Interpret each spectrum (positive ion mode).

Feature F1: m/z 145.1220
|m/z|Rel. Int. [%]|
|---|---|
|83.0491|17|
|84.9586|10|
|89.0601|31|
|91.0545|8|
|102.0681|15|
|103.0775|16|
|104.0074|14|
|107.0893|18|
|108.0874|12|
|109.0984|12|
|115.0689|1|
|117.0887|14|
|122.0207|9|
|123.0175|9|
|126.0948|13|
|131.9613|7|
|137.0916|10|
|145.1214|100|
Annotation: Tentative composition C8H17O2+. tR 298 s.

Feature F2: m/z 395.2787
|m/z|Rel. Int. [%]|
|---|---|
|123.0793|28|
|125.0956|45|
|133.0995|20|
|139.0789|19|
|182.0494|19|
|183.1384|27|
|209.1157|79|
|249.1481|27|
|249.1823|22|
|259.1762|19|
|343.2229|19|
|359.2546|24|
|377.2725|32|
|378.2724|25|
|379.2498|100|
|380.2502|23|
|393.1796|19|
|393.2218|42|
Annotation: Tentative composition C23H39O5+. tR 300 s.

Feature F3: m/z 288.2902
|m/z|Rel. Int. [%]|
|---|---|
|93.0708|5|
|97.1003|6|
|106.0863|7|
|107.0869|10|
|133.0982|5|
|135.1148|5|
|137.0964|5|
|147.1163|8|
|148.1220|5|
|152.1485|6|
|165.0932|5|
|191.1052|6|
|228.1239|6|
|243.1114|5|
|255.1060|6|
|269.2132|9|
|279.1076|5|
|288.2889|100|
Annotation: Tentative composition C17H38NO2+. A better scan would help confirm this. tR 303 s.

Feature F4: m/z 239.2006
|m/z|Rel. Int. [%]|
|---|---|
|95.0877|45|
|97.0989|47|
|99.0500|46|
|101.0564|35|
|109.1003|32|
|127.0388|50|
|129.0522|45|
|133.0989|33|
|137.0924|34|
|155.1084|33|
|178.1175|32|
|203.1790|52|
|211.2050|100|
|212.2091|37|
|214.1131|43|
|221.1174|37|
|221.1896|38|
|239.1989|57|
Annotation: The ion is C15H27O2+. Much of the strong signal is not assigned to this ion. tR 310 s.

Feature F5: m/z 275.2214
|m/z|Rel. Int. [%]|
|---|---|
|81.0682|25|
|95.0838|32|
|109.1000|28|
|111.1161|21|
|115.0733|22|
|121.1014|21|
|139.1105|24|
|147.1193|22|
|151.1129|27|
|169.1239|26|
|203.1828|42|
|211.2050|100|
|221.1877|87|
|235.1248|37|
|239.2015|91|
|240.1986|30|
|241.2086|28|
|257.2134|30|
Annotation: Tentative composition C15H31O4+. tR 312 s.

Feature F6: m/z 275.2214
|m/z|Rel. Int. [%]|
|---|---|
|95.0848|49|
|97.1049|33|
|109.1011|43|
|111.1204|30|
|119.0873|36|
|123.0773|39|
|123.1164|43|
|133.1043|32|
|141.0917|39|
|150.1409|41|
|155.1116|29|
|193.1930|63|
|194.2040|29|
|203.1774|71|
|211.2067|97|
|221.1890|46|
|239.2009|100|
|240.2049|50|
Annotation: Tentative composition C15H31O4+. Much of the strong signal is not assigned to this ion. tR 315 s.

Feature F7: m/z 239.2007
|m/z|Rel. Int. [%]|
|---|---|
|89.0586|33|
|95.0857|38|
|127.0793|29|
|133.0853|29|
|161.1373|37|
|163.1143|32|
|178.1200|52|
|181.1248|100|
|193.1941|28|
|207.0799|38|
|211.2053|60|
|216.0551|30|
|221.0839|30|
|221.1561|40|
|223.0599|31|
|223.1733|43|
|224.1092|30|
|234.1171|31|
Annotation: Tentative composition C15H27O2+. Much of the strong signal is not assigned to this ion. tR 316 s.

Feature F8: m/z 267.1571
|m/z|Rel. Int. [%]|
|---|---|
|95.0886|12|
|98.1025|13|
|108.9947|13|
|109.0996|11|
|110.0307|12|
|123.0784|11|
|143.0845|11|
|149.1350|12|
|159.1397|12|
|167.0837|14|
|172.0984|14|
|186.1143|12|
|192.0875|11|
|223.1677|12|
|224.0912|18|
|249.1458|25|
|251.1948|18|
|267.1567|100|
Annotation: Tentative composition C15H23O4+. A better scan would help confirm this. Much of the strong signal is not assigned to this ion. tR 342 s.

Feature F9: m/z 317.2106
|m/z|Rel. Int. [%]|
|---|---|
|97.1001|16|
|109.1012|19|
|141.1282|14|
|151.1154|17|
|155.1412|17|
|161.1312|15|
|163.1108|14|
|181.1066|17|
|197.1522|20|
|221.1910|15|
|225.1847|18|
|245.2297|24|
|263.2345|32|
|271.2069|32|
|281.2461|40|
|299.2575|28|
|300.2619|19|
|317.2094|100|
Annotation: Tentative composition C20H29O3+. tR 352 s.

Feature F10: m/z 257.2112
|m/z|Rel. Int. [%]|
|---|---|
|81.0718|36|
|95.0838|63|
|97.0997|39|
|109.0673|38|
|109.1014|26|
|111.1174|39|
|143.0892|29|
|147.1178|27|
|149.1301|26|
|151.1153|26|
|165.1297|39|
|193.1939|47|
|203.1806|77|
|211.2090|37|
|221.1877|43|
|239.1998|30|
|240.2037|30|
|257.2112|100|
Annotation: Tentative composition C15H29O3+. tR 357 s.

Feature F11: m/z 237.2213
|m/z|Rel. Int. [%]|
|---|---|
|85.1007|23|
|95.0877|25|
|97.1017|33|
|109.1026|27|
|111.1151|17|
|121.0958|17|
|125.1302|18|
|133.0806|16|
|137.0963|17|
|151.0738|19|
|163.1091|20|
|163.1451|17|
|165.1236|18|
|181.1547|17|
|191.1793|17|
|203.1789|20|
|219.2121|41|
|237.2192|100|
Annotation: The ion is C16H29O+. tR 361 s.

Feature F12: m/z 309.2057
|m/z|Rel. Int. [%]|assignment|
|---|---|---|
|85.0632|9||
|89.0585|8||
|105.0697|6|C8H9+|
|125.0975|9||
|133.1080|5||
|151.1134|13||
|169.1224|6|C10H17O2+|
|193.1226|100|C12H17O2+|
|194.1250|22||
|199.1159|6||
|209.1186|5|C12H17O3+|
|267.1585|6|C15H23O4+ (C3H6 lost)|
|268.1507|6||
|291.1959|29|C18H27O3+ (H2O lost)|
|292.1950|11||
|293.2088|21||
|307.1874|12||
|307.2213|10||
Annotation: Tentatively the lipid FA 18:4;O2 (C18H28O4, [M+H]+). tR 363 s.

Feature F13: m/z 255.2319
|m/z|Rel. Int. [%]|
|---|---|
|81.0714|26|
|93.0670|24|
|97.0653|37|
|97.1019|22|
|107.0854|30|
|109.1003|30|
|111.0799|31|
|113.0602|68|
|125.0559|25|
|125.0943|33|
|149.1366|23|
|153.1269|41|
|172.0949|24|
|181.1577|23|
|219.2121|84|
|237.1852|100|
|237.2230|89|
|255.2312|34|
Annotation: The ion is C16H31O2+. tR 367 s.

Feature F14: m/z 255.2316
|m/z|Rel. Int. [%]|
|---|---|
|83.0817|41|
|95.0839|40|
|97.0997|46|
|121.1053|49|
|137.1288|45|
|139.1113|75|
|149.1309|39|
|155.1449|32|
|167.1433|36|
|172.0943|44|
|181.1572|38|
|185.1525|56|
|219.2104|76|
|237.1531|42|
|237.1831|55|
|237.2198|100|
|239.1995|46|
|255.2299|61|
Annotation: The ion is C16H31O2+. Much of the strong signal is not assigned to this ion. tR 374 s.

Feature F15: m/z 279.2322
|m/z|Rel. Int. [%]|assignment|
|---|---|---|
|81.0689|33|C6H9+|
|95.0854|39|C7H11+|
|97.0636|15|C6H9O+|
|109.1010|30|C8H13+|
|131.0853|10|C10H11+|
|135.1156|20|C10H15+|
|137.1320|30|C10H17+|
|139.0749|14|C8H11O2+|
|147.1170|11|C11H15+|
|177.1269|13|C12H17O+|
|191.1405|14||
|195.1400|15||
|209.1548|17|C13H21O2+ (C5H10 lost)|
|223.1683|14|C14H23O2+ (C4H8 lost)|
|243.2078|14||
|261.2202|20|C18H29O+ (H2O lost)|
|262.2235|10||
|279.2318|100|C18H31O2+ (precursor)|
Annotation: The ion is C18H31O2+. tR 375 s.

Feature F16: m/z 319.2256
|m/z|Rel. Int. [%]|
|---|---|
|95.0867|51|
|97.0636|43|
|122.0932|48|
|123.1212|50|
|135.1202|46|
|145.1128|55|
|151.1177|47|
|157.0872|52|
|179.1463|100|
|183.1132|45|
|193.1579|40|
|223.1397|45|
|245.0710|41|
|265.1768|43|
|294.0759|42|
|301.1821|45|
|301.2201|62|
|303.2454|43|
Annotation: Tentative composition C20H31O3+. Much of the strong signal is not assigned to this ion. tR 376 s.

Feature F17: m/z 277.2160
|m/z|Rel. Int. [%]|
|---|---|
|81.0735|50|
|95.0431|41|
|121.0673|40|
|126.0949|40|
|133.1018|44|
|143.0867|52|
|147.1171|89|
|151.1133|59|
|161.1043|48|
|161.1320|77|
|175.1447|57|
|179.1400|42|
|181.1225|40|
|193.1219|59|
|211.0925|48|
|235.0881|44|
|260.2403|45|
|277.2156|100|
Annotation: Tentative composition C18H29O2+. Much of the strong signal is not assigned to this ion. tR 386 s.

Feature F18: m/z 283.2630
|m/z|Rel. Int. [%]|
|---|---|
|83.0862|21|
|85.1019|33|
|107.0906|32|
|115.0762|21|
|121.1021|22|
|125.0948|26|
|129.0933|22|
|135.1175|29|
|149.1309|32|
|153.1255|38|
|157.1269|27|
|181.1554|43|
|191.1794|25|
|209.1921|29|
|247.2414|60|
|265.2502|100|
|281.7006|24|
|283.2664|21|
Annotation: The ion is C18H35O2+. Much of the strong signal is not assigned to this ion. tR 409 s.

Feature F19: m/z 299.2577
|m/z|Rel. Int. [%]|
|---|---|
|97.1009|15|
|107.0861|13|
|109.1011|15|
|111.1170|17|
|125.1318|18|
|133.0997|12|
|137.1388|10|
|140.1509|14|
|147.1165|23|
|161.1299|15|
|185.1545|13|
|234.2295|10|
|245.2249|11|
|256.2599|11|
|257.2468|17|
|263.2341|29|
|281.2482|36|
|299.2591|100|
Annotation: The ion is C18H35O3+. tR 412 s.

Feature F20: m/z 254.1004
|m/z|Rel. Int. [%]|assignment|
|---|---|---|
|85.1036|7||
|95.0839|7||
|121.0981|12||
|137.9660|7||
|139.1126|7|C9H15O+|
|158.0732|6||
|167.9921|6||
|172.0969|100|C8H14NO3+ (C2H3NaO2 lost)|
|173.1026|12||
|177.0893|4|C9H14NaO2+ (CH3NO3 lost)|
|186.1143|5||
|194.0796|5|C8H13NNaO3+ (C2H4O2 lost)|
|213.1456|7||
|236.0831|6||
|236.1411|6||
|237.1534|7||
|238.1187|5||
|254.0996|72|C10H17NNaO5+ (precursor)|
Annotation: Likely formula C10H17NO5 ([M+Na]+, ion C10H17NNaO5+). Likely class: Carboxylic acids and derivatives. tR 519 s.
Structure candidates for C10H17NO5 [M+Na]+, most likely first: 2-[acetyl(2-acetyloxyethyl)amino]ethyl acetate, CC(=O)OCCN(CCOC(C)=O)C(C)=O, p=42%; (2-acetamido-3-acetyloxybutyl) acetate, CC(=O)NC(COC(C)=O)C(C)OC(C)=O, p=4%; CC(=O)OCC(COC(C)=O)N(C)C(C)=O (in silico), p=3%; something else, p=51%

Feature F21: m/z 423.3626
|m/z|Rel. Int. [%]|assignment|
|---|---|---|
|95.0850|17|C7H11+|
|109.1004|19|C8H13+|
|121.1014|20|C9H13+|
|135.1164|17|C10H15+|
|147.1175|19|C11H15+|
|163.1106|13|C11H15O+|
|201.1627|15|C15H21+|
|203.1804|17|C15H23+|
|217.1960|24|C16H25+|
|219.1714|27||
|245.1974|14||
|245.2245|14|C18H29+|
|327.2678|53|C23H35O+ (C7H12 lost)|
|328.2714|17||
|339.2675|16|C24H35O+ (C6H12 lost)|
|340.2694|13||
|421.2340|34||
|423.3611|100|C30H47O+ (precursor)|
Annotation: Tentative composition C30H47O+. tR 525 s.

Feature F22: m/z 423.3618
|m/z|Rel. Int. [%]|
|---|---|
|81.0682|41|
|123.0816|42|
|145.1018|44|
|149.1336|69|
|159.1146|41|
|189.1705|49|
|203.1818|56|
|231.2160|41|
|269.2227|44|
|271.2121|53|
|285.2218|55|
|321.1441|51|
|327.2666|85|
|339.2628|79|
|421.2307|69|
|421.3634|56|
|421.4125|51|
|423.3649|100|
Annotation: Tentative composition C30H47O+. A better scan would help confirm this. Much of the strong signal is not assigned to this ion. tR 529 s.

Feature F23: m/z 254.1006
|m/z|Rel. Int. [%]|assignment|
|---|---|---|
|87.0434|13|C4H7O2+|
|172.0968|93|C8H14NO3+ (C2H3NaO2 lost)|
|173.1015|8||
|194.0756|6||
|254.1000|100|C10H17NNaO5+ (precursor)|
Annotation: Likely formula C10H17NO5 ([M+Na]+, ion C10H17NNaO5+). Likely class: Carboxylic acids and derivatives. A better scan would help confirm this. tR 552 s.
Structure candidates for C10H17NO5 [M+Na]+, most likely first: 2-[acetyl(2-acetyloxyethyl)amino]ethyl acetate, CC(=O)OCCN(CCOC(C)=O)C(C)=O, p=34%; (2-acetamido-3-acetyloxybutyl) acetate, CC(=O)NC(COC(C)=O)C(C)OC(C)=O, p=3%; something else, p=63%

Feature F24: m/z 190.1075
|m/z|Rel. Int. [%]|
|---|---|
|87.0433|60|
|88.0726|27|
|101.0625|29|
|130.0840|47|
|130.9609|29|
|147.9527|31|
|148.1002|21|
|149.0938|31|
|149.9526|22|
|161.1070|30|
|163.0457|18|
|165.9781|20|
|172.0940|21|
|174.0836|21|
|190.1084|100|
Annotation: Tentative composition C8H16NO4+. tR 552 s.

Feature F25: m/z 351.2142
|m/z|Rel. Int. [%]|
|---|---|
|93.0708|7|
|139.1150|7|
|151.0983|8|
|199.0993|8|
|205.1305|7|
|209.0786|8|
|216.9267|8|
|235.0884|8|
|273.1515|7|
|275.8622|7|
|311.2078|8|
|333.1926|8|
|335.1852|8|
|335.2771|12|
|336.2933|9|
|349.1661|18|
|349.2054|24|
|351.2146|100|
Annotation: Tentative composition C18H32NaO5+. The call may need more than this one scan. tR 554 s.

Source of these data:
Source given for the study: environmental samples
Acquired on: maXis
Material: house surface swab
Setting: houses along an urbanization gradient, Amazon
Study: Amazon urbanization - housing analysis
